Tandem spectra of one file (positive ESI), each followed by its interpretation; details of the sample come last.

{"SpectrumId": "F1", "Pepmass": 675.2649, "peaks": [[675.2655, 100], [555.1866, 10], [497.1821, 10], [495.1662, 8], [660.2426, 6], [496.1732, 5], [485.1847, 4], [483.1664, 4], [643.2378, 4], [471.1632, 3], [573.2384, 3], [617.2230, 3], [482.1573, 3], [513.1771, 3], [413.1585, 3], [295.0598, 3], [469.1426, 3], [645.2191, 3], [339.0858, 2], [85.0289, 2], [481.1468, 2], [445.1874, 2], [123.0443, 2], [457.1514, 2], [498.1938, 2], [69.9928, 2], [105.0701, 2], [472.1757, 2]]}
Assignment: Mass differences fit CH4O to 643.2378. Small ions: 123.0443 C7H7O2+, 105.0701 C8H9+, 85.0289 C4H5O2+. Formula: undetermined. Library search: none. CE 27.5.

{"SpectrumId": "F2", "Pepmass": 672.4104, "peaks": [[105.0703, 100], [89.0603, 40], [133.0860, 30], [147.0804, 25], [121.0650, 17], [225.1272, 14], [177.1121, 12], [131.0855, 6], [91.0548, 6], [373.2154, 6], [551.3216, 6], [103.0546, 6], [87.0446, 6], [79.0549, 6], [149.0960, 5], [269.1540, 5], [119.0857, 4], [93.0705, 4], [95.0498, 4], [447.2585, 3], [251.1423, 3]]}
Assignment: Ion C38H58NO9+, likely [M+NH4]+ of C38H54O9; structure open. CE 27.5.
Annotated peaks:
79.0549 C6H7+
87.0446 C4H7O2+
91.0548 C7H7+
93.0705 C7H9+
103.0546 C8H7+
105.0703 C8H9+
119.0857 C9H11+
121.0650 C8H9O+
131.0855 C10H11+
147.0804 C10H11O+
149.0960 C10H13O+
225.1272 C16H17O+
269.1540 C18H21O2+
551.3216 C30H47O9+
Structure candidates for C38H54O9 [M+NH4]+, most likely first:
CC(OCCOCCOCCOCCOCCOCCOCCOCCOc1ccc(C(C)c2ccccc2)cc1)c1ccccc1 (in silico) (0.15)
something else (0.85)

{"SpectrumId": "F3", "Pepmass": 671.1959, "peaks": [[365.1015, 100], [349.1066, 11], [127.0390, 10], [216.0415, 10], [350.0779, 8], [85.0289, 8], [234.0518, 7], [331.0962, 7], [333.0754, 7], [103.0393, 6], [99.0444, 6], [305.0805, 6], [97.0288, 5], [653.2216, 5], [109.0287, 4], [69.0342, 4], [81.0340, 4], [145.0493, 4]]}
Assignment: Tentative formulas, best first: C33H35O15+ (93% of fragment height). If right, neutral C33H34O15, [M+H]+. Under C33H35O15+: peaks explained: 365.1015 C21H17O6+, 349.1066 C21H17O5+, 333.0754 C20H13O5+, 331.0962 C21H15O4+, 305.0805 C19H13O4+, 127.0390 C6H7O3+, 103.0393 C4H7O3+, 99.0444 C5H7O2+, 97.0288 C5H5O2+, 85.0289 C4H5O2+. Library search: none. CE 27.5.

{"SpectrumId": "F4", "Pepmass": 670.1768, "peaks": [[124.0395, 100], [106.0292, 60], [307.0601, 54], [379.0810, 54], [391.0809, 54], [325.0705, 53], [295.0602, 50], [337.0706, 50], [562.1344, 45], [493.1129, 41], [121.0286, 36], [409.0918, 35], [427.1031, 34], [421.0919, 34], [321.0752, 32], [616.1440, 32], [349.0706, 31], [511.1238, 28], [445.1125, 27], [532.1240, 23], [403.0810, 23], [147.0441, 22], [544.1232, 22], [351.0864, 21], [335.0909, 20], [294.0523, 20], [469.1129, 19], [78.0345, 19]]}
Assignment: Tentative formulas, best first: C32H32NO15+ (100% of fragment height). Under C32H32NO15+: main product ions: 616.1440 C32H26NO12+, 562.1344 C29H24NO11+, 544.1232 C29H22NO10+, 532.1240 C28H22NO10+, 511.1238 C26H23O11+, 493.1129 C26H21O10+, 469.1129 C24H21O10+, 445.1125 C22H21O10+, 427.1031 C22H19O9+, 421.0919 C23H17O8+, 409.0918 C22H17O8+, 403.0810 C23H15O7+, 391.0809 C22H15O7+, 379.0810 C21H15O7+, 351.0864 C20H15O6+, 349.0706 C20H13O6+, 337.0706 C19H13O6+, 335.0909 C20H15O5+, 325.0705 C18H13O6+, 321.0752 C19H13O5+, 307.0601 C18H11O5+, 295.0602 C17H11O5+, 147.0441 C9H7O2+, 124.0395 C6H6NO2+, 121.0286 C7H5O2+, 106.0292 C6H4NO+, 78.0345 C5H4N+. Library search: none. CE 27.5.

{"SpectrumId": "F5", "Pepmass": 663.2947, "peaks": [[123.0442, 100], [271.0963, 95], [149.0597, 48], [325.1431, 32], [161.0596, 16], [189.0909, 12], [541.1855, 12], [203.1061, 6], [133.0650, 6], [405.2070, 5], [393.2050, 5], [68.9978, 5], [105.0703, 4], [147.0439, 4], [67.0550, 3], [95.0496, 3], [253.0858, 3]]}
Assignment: Tentative formulas, best first: C41H43O8+ (94% of fragment height). If right, neutral C41H42O8, [M+H]+. Under C41H43O8+: assigned ions: 541.1855 C32H29O8+, 405.2070 C26H29O4+, 393.2050 C25H29O4+, 325.1431 C20H21O4+, 271.0963 C16H15O4+, 203.1061 C13H15O2+, 189.0909 C12H13O2+, 161.0596 C10H9O2+, 149.0597 C9H9O2+, 147.0439 C9H7O2+, 133.0650 C9H9O+, 123.0442 C7H7O2+, 105.0703 C8H9+, 68.9978 C3HO2+. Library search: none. CE 27.5.

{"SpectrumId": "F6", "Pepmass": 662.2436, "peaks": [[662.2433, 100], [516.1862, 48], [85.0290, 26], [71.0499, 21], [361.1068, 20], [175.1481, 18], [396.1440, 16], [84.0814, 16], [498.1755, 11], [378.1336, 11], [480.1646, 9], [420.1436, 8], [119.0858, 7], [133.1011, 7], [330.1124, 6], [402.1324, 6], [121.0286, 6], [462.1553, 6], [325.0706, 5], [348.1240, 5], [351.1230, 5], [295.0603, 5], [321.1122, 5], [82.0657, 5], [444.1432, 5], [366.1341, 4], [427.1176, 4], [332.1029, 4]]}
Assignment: Best ion formula, uncertain: C32H40NO14+. CE 27.5.
Annotated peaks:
71.0499 C4H7O+
82.0657 C5H8N+
84.0814 C5H10N+
85.0290 C4H5O2+
119.0858 C9H11+
121.0286 C7H5O2+
133.1011 C10H13+
175.1481 C13H19+
295.0603 C17H11O5+
321.1122 C20H17O4+
325.0706 C18H13O6+
330.1124 C21H16NO3+
348.1240 C21H18NO4+
351.1230 C21H19O5+
361.1068 C22H17O5+
366.1341 C21H20NO5+
378.1336 C22H20NO5+
396.1440 C22H22NO6+
402.1324 C21H22O8+•
420.1436 C24H22NO6+
480.1646 C26H26NO8+
498.1755 C26H28NO9+
516.1862 C26H30NO10+
662.2433 precursor

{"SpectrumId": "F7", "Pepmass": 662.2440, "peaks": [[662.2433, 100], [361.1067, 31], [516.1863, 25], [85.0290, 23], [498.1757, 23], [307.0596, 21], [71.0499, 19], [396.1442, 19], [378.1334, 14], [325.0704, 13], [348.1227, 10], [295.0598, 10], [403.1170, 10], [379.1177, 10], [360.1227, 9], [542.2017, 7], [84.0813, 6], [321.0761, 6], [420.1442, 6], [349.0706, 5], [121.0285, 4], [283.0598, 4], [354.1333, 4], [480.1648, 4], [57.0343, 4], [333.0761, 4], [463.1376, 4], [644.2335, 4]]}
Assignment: Best ion formula, uncertain: C32H40NO14+. CE 27.5.
Annotated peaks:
57.0343 C3H5O+
71.0499 C4H7O+
84.0813 C5H10N+
85.0290 C4H5O2+
121.0285 C7H5O2+
283.0598 C16H11O5+
295.0598 C17H11O5+
307.0596 C18H11O5+
321.0761 C19H13O5+
325.0704 C18H13O6+
333.0761 C20H13O5+
348.1227 C21H18NO4+
349.0706 C20H13O6+
354.1333 C20H20NO5+
360.1227 C22H18NO4+
361.1067 C22H17O5+
378.1334 C22H20NO5+
379.1177 C22H19O6+
396.1442 C22H22NO6+
420.1442 C24H22NO6+
480.1648 C26H26NO8+
498.1757 C26H28NO9+
516.1863 C26H30NO10+
542.2017 C28H32NO10+
644.2335 C32H38NO13+
662.2433 precursor

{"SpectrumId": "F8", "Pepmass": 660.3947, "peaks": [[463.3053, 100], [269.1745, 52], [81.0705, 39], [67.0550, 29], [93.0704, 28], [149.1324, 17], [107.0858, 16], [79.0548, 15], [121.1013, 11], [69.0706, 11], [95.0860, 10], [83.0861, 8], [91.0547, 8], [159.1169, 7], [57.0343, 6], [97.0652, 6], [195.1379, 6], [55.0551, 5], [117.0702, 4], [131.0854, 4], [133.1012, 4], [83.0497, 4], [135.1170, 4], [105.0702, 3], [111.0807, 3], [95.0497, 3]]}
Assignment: Ion C33H58NO12+, likely [M+NH4]+ of C33H54O12; structure open. CE 27.5.
Annotated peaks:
55.0551 C4H7+
57.0343 C3H5O+
67.0550 C5H7+
69.0706 C5H9+
79.0548 C6H7+
81.0705 C6H9+
83.0861 C6H11+
91.0547 C7H7+
93.0704 C7H9+
95.0860 C7H11+
97.0652 C6H9O+
107.0858 C8H11+
117.0702 C9H9+
121.1013 C9H13+
131.0854 C10H11+
149.1324 C11H17+
159.1169 C12H15+
195.1379 C12H19O2+
269.1745 C15H25O4+
463.3053 C27H43O6+

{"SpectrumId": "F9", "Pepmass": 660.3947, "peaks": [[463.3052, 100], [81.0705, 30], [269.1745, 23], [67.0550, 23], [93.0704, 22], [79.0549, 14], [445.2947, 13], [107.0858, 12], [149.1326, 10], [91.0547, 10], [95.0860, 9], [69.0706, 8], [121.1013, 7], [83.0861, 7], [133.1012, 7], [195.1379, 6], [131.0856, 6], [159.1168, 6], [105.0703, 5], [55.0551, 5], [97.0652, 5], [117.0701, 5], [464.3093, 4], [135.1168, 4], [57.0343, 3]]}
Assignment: Ion C33H58NO12+, likely [M+NH4]+ of C33H54O12; structure open. CE 27.5.
Annotated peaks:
55.0551 C4H7+
67.0550 C5H7+
69.0706 C5H9+
79.0549 C6H7+
81.0705 C6H9+
83.0861 C6H11+
91.0547 C7H7+
93.0704 C7H9+
95.0860 C7H11+
97.0652 C6H9O+
105.0703 C8H9+
107.0858 C8H11+
117.0701 C9H9+
121.1013 C9H13+
131.0856 C10H11+
133.1012 C10H13+
149.1326 C11H17+
159.1168 C12H15+
195.1379 C12H19O2+
269.1745 C15H25O4+
463.3052 C27H43O6+

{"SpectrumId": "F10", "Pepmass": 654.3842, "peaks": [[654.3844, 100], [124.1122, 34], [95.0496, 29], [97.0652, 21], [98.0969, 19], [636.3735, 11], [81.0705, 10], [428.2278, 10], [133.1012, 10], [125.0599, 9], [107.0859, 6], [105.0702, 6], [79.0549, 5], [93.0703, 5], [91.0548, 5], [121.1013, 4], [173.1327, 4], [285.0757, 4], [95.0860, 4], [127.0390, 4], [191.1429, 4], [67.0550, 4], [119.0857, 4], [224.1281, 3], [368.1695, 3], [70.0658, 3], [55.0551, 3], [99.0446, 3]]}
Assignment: Best ion formula, uncertain: C34H56NO11+. CE 27.5.
Annotated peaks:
55.0551 C4H7+
67.0550 C5H7+
70.0658 C4H8N+
79.0549 C6H7+
81.0705 C6H9+
91.0548 C7H7+
93.0703 C7H9+
95.0496 C6H7O+
95.0860 C7H11+
97.0652 C6H9O+
98.0969 C6H12N+
99.0446 C5H7O2+
105.0702 C8H9+
107.0859 C8H11+
119.0857 C9H11+
121.1013 C9H13+
124.1122 C8H14N+
125.0599 C7H9O2+
127.0390 C6H7O3+
133.1012 C10H13+
173.1327 C13H17+
191.1429 C13H19O+
224.1281 C12H18NO3+
285.0757 C16H13O5+
368.1695 C18H26NO7+
428.2278 C21H34NO8+
636.3735 C34H54NO10+
654.3844 precursor

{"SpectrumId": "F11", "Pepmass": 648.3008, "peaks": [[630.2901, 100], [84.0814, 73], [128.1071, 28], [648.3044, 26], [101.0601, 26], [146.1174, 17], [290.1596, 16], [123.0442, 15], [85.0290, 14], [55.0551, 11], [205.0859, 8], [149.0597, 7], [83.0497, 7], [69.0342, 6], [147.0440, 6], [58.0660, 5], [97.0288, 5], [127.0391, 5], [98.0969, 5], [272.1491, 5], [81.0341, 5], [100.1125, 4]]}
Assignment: Mass differences fit H2O to 630.2901. Tentative formulas, best first: C33H46NO12+ (89% of fragment height); C28H51NNaO12S+ (89% of fragment height). Under C33H46NO12+: assigned ions: 630.2901 C33H44NO11+, 290.1596 C13H24NO6+, 272.1491 C13H22NO5+, 205.0859 C12H13O3+, 149.0597 C9H9O2+, 147.0440 C9H7O2+, 146.1174 C7H16NO2+, 128.1071 C7H14NO+, 127.0391 C6H7O3+, 123.0442 C7H7O2+, 101.0601 C5H9O2+, 98.0969 C6H12N+, 97.0288 C5H5O2+, 85.0290 C4H5O2+, 84.0814 C5H10N+, 83.0497 C5H7O+, 81.0341 C5H5O+, 69.0342 C4H5O+, 58.0660 C3H8N+, 55.0551 C4H7+. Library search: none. CE 27.5.

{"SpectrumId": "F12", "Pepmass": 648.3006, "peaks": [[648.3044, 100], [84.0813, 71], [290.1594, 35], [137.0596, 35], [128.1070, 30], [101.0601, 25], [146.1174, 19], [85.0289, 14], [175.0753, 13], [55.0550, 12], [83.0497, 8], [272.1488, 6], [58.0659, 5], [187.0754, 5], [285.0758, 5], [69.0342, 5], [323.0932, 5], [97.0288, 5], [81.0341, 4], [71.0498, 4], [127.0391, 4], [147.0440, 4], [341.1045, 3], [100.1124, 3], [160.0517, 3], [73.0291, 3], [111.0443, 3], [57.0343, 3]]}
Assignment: Small ions: 146.1174 C7H16NO2+, 128.1070 C7H14NO+, 127.0391 C6H7O3+, 101.0601 C5H9O2+, 97.0288 C5H5O2+, 85.0289 C4H5O2+, 84.0813 C5H10N+, 83.0497 C5H7O+, 81.0341 C5H5O+, 71.0498 C4H7O+, 69.0342 C4H5O+. Tentative formulas, best first: C33H46NO12+ (92% of fragment height). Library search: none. CE 27.5.

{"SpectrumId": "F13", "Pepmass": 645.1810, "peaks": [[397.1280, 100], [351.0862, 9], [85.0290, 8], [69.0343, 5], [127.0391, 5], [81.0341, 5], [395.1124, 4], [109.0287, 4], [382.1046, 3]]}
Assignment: Best ion formula, uncertain: C31H33O15+. CE 27.5.
Annotated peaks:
69.0343 C4H5O+
81.0341 C5H5O+
85.0290 C4H5O2+
127.0391 C6H7O3+
351.0862 C20H15O6+
395.1124 C22H19O7+
397.1280 C22H21O7+

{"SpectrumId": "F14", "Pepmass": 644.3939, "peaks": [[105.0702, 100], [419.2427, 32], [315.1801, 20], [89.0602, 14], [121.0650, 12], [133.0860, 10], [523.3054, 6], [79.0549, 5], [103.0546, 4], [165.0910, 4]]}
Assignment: Small ions: 133.0860 C6H13O3+, 121.0650 C8H9O+, 105.0702 C8H9+, 89.0602 C4H9O2+, 79.0549 C6H7+. Formula: undetermined. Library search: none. CE 27.5.

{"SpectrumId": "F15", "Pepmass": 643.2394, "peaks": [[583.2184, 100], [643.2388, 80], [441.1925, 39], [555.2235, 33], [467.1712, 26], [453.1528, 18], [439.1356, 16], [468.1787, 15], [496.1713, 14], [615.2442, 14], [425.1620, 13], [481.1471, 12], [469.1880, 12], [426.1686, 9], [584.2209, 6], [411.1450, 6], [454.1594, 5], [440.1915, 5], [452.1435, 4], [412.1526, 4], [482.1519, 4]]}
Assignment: Ion C34H35N4O9+, likely [M+H]+ of C34H34N4O9; structure open. CE 27.5.
Annotated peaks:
425.1620 C25H21N4O3+
453.1528 C23H23N3O7+•
469.1880 C27H25N4O4+
481.1471 C24H23N3O8+•
496.1713 C25H26N3O8+
555.2235 C31H31N4O6+
583.2184 C32H31N4O7+
615.2442 C33H35N4O8+
643.2388 precursor

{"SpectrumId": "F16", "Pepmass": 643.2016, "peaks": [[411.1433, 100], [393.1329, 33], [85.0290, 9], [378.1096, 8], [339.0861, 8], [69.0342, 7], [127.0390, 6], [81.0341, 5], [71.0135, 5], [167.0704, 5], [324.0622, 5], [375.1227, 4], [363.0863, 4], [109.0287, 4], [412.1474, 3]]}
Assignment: Best ion formula, uncertain: C32H35O14+. CE 27.5.
Annotated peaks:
69.0342 C4H5O+
71.0135 C3H3O2+
81.0341 C5H5O+
85.0290 C4H5O2+
127.0390 C6H7O3+
167.0704 C9H11O3+
339.0861 C19H15O6+
363.0863 C21H15O6+
375.1227 C23H19O5+
393.1329 C23H21O6+
411.1433 C23H23O7+

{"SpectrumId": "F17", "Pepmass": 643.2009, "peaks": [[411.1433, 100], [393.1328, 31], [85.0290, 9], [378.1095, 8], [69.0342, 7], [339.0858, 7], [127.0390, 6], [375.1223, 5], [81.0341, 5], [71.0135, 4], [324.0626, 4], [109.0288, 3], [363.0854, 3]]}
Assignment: Best ion formula, uncertain: C32H35O14+. CE 27.5.
Annotated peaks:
69.0342 C4H5O+
71.0135 C3H3O2+
81.0341 C5H5O+
85.0290 C4H5O2+
127.0390 C6H7O3+
339.0858 C19H15O6+
375.1223 C23H19O5+
393.1328 C23H21O6+
411.1433 C23H23O7+

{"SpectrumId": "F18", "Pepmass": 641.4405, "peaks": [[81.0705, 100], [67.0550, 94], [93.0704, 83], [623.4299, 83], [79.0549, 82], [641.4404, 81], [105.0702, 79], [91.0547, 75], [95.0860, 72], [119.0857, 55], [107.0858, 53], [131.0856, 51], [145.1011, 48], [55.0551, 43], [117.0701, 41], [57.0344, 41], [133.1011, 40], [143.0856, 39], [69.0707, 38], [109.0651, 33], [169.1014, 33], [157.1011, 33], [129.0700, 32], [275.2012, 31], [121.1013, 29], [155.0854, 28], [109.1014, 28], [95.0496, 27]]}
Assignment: Mass differences fit H2O to 623.4299. Small ions: 169.1014 C13H13+, 157.1011 C12H13+, 155.0854 C12H11+, 145.1011 C11H13+, 143.0856 C11H11+, 133.1011 C10H13+, 131.0856 C10H11+, 129.0700 C10H9+, 121.1013 C9H13+, 119.0857 C9H11+, 117.0701 C9H9+, 109.1014 C8H13+, 109.0651 C7H9O+, 107.0858 C8H11+, 105.0702 C8H9+, 95.0860 C7H11+, 95.0496 C6H7O+, 93.0704 C7H9+, 91.0547 C7H7+, 81.0705 C6H9+, 79.0549 C6H7+. Formula: undetermined. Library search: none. CE 27.5.

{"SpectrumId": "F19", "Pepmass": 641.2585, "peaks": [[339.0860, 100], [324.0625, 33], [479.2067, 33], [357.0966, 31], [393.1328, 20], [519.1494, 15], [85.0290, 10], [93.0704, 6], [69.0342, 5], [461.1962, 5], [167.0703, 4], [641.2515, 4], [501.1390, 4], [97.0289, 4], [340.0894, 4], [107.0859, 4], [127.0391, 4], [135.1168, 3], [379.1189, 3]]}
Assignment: Best ion formula, uncertain: C34H41O12+. CE 27.5.
Annotated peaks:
69.0342 C4H5O+
85.0290 C4H5O2+
93.0704 C7H9+
97.0289 C5H5O2+
167.0703 C9H11O3+
324.0625 C18H12O6+•
339.0860 C19H15O6+
357.0966 C19H17O7+
393.1328 C23H21O6+
461.1962 C28H29O6+
479.2067 C28H31O7+
501.1390 C25H25O11+
519.1494 C25H27O12+

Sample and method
Study organism: Ormosia hosiei
Mass spectrometer: Q Exactive
Dataset: Reference metabolome of Ormosia hosiei, several tissues, redundant spectra removed
